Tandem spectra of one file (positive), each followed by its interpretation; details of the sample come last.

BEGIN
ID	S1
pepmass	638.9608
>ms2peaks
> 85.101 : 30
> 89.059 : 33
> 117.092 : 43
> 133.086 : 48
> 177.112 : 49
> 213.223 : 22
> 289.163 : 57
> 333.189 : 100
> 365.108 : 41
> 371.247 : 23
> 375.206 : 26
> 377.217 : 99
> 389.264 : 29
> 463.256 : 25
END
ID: Low-mass fragments fit 89.059 C4H9O2+, 85.101 C6H13+. Often a marker: 89.059 (polyethylene glycol unit); isomers are possible. It comes off at 9.1 min.

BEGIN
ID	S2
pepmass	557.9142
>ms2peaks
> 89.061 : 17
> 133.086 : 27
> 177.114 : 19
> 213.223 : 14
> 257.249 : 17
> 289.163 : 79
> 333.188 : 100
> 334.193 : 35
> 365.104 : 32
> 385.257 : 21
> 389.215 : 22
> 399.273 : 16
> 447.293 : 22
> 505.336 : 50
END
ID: Low-mass fragments fit 89.061 C4H9O2+. Often a marker: 89.061 (polyethylene glycol unit); isomers are possible. It comes off at 9.6 min.

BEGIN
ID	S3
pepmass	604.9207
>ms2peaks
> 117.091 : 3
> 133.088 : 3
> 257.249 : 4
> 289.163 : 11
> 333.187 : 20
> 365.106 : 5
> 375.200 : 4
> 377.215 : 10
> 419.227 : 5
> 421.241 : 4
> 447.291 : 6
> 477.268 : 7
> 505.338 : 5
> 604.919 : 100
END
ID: No confident match or formula. It comes off at 9.5 min.

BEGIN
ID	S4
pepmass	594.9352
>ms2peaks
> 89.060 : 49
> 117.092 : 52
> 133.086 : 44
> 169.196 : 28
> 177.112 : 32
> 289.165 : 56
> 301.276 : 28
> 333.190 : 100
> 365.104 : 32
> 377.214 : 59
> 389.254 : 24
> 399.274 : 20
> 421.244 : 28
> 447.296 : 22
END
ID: Low-mass fragments fit 169.196 C12H25+, 89.060 C4H9O2+. Often a marker: 89.060 (polyethylene glycol unit); isomers are possible. It comes off at 9.2 min.

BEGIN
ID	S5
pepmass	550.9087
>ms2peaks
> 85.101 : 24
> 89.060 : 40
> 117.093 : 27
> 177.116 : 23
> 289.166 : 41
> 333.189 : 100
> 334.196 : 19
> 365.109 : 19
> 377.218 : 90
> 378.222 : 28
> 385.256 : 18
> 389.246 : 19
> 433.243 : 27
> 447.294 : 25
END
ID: Low-mass fragments fit 89.060 C4H9O2+, 85.101 C6H13+. Often a marker: 89.060 (polyethylene glycol unit); isomers are possible. It comes off at 9.3 min.

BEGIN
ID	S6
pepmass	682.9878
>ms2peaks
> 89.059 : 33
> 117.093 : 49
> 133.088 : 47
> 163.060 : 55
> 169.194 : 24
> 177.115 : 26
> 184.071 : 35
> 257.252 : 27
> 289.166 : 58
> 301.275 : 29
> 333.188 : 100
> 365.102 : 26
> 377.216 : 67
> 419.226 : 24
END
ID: Low-mass fragments fit 169.194 C12H25+, 89.059 C4H9O2+. Often a marker: 89.059 (polyethylene glycol unit); isomers are possible. It comes off at 9.0 min.

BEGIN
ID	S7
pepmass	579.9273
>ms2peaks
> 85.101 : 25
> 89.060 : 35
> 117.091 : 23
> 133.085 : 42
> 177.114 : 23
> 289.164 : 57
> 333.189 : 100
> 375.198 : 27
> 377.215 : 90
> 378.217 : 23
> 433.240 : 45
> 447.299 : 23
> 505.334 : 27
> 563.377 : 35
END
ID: Low-mass fragments fit 89.060 C4H9O2+, 85.101 C6H13+. Often a marker: 89.060 (polyethylene glycol unit); isomers are possible. It comes off at 9.5 min.

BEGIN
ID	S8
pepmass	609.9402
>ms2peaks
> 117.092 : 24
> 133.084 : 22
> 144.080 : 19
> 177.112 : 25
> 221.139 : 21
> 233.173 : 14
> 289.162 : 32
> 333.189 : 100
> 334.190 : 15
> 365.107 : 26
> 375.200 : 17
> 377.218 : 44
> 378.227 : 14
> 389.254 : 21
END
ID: Low-mass fragments fit 117.092 C6H13O2+. It comes off at 8.9 min.

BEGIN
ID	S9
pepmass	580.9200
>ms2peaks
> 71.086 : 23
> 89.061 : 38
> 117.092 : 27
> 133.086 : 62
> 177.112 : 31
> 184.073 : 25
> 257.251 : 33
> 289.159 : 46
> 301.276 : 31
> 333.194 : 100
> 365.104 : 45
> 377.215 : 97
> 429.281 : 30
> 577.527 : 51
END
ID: Low-mass fragments fit 71.086 C5H11+. It comes off at 8.7 min.

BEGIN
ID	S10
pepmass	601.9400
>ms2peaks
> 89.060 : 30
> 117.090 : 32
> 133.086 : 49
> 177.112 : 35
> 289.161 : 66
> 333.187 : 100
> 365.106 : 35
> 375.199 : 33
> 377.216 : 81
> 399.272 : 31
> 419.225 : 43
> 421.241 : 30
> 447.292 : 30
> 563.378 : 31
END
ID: Low-mass fragments fit 89.060 C4H9O2+. Often a marker: 89.060 (polyethylene glycol unit); isomers are possible. It comes off at 9.4 min.

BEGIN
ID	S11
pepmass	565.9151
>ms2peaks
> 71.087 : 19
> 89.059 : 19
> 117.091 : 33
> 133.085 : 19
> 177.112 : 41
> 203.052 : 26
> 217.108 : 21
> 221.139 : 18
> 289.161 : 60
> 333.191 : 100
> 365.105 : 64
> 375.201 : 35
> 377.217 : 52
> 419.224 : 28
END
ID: Low-mass fragments fit 89.059 C4H9O2+, 71.087 C5H11+. Often a marker: 89.059 (polyethylene glycol unit); isomers are possible. It comes off at 9.0 min.

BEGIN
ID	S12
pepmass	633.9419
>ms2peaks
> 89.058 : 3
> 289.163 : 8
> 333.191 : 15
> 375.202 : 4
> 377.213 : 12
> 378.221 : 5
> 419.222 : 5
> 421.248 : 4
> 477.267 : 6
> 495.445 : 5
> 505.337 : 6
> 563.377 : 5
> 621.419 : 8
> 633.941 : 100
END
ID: Low-mass fragments fit 89.058 C4H9O2+. Often a marker: 89.058 (polyethylene glycol unit); isomers are possible. It comes off at 9.7 min.

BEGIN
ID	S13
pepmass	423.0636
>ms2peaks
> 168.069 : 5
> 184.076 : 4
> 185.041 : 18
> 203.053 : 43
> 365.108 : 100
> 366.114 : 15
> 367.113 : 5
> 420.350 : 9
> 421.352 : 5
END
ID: Formula candidates: C14H21ClNaO11+ (score 0.10, explains 63%). It comes off at 9.0 min.

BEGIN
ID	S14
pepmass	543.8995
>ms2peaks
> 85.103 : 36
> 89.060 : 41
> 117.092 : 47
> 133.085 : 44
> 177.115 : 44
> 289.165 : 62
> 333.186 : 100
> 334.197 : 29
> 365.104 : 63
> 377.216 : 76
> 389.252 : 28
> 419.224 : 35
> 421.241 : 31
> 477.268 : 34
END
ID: Low-mass fragments fit 89.060 C4H9O2+, 85.103 C6H13+. Often a marker: 89.060 (polyethylene glycol unit); isomers are possible. It comes off at 9.1 min.

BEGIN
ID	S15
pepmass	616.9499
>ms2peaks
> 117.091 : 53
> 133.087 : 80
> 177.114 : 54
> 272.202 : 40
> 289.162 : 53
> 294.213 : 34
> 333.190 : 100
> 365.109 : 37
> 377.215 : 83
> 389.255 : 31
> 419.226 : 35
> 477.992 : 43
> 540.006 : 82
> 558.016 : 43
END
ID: No confident match or formula. It comes off at 9.2 min.

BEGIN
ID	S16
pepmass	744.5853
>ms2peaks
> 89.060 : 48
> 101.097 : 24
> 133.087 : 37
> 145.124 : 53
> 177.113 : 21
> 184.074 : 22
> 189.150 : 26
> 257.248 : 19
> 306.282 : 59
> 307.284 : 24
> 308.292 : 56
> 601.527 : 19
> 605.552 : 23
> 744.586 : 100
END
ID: Low-mass fragments fit 145.124 C8H17O2+, 89.060 C4H9O2+. Often a marker: 89.060 (polyethylene glycol unit); isomers are possible. It comes off at 8.7 min.

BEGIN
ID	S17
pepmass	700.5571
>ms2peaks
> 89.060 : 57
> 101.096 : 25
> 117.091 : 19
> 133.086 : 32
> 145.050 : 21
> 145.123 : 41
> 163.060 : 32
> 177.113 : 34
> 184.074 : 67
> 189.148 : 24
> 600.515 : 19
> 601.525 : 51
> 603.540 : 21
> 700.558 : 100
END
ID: Low-mass fragments fit 89.060 C4H9O2+. Often a marker: 89.060 (polyethylene glycol unit); isomers are possible. It comes off at 8.7 min.

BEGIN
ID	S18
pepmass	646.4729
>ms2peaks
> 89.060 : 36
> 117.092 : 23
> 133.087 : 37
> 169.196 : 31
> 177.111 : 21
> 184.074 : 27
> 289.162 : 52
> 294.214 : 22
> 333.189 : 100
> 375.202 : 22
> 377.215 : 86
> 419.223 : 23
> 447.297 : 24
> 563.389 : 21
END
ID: Low-mass fragments fit 169.196 C12H25+, 117.092 C6H13O2+, 89.060 C4H9O2+. Often a marker: 89.060 (polyethylene glycol unit); isomers are possible. It comes off at 9.3 min.

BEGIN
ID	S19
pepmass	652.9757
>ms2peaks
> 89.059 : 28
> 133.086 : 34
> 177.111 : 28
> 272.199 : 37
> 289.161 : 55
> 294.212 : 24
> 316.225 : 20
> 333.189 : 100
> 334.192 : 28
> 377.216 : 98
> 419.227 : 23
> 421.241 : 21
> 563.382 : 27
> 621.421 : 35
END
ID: Low-mass fragments fit 89.059 C4H9O2+. Often a marker: 89.059 (polyethylene glycol unit); isomers are possible. It comes off at 9.6 min.

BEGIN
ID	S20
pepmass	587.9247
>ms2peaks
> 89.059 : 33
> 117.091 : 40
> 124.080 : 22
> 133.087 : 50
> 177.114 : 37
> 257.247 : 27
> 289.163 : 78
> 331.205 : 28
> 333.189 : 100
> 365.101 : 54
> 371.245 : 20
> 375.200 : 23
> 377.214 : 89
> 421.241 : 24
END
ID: Low-mass fragments fit 89.059 C4H9O2+. Often a marker: 89.059 (polyethylene glycol unit); isomers are possible. It comes off at 9.0 min.

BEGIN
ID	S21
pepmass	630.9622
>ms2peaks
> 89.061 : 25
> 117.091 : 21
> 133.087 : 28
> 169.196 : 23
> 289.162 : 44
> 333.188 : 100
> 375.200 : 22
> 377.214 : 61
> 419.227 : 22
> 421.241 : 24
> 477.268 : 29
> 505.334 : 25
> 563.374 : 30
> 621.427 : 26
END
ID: Low-mass fragments fit 169.196 C12H25+, 89.061 C4H9O2+. Often a marker: 89.061 (polyethylene glycol unit); isomers are possible. It comes off at 9.6 min.

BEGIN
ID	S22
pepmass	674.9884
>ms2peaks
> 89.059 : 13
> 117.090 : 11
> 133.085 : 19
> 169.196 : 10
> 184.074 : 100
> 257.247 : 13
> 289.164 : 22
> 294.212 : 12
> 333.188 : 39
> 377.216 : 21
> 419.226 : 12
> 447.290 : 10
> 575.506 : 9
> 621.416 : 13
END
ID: Low-mass fragments fit 169.196 C12H25+, 89.059 C4H9O2+. It comes off at 9.5 min.

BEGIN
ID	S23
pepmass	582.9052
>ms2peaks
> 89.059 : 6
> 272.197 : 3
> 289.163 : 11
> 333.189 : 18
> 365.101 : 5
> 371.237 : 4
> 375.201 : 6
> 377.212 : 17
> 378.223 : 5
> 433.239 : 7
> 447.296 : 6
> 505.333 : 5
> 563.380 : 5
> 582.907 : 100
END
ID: Low-mass fragments fit 89.059 C4H9O2+. Often a marker: 89.059 (polyethylene glycol unit); isomers are possible. It comes off at 9.5 min.

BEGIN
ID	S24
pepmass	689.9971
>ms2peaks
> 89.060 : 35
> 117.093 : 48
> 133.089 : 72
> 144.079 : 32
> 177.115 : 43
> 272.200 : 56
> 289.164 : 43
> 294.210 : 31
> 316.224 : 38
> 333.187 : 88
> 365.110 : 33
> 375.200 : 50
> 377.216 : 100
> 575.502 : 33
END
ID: Low-mass fragments fit 89.060 C4H9O2+. Often a marker: 89.060 (polyethylene glycol unit); isomers are possible. It comes off at 9.3 min.

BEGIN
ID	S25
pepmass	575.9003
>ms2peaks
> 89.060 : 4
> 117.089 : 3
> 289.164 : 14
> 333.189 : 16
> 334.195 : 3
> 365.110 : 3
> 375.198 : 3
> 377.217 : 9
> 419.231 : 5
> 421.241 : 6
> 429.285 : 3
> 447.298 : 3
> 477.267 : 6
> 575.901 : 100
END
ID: Low-mass fragments fit 89.060 C4H9O2+. Often a marker: 89.060 (polyethylene glycol unit); isomers are possible. It comes off at 9.3 min.

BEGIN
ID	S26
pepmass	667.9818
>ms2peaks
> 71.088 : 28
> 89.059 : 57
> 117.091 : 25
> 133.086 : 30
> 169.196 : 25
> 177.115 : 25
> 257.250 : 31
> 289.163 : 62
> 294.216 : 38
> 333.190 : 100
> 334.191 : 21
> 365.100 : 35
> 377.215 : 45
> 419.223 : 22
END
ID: Low-mass fragments fit 169.196 C12H25+, 89.059 C4H9O2+. Often a marker: 89.059 (polyethylene glycol unit); isomers are possible. It comes off at 9.3 min.

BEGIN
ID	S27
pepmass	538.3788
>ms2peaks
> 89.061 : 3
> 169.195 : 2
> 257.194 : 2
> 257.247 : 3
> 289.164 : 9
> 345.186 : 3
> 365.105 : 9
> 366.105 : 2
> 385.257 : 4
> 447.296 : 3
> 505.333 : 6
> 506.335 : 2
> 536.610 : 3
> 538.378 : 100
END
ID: Low-mass fragments fit 169.195 C12H25+, 89.061 C4H9O2+. Often a marker: 89.061 (polyethylene glycol unit); isomers are possible. It comes off at 9.6 min.

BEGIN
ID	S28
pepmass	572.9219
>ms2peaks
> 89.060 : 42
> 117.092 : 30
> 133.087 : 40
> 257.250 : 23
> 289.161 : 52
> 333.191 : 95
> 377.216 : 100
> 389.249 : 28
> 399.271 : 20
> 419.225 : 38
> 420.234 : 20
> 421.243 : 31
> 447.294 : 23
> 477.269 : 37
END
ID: Low-mass fragments fit 89.060 C4H9O2+. Often a marker: 89.060 (polyethylene glycol unit); isomers are possible. It comes off at 9.3 min.

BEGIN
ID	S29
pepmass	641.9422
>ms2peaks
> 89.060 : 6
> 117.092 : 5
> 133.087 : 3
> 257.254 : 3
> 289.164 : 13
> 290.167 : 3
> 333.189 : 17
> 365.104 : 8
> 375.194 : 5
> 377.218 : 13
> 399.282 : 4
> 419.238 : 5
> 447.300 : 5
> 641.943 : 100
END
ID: Low-mass fragments fit 89.060 C4H9O2+. Often a marker: 89.060 (polyethylene glycol unit); isomers are possible. It comes off at 9.1 min.

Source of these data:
Source given for the study: food metagenome
Acquired on: maXis
Preparation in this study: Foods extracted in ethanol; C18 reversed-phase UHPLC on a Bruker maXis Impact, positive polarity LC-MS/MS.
Extract: ethanol
Material: food
Method: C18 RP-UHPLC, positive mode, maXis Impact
Dose: 1x dilution
Dataset: FOOD Project - Plate 1
Keywords: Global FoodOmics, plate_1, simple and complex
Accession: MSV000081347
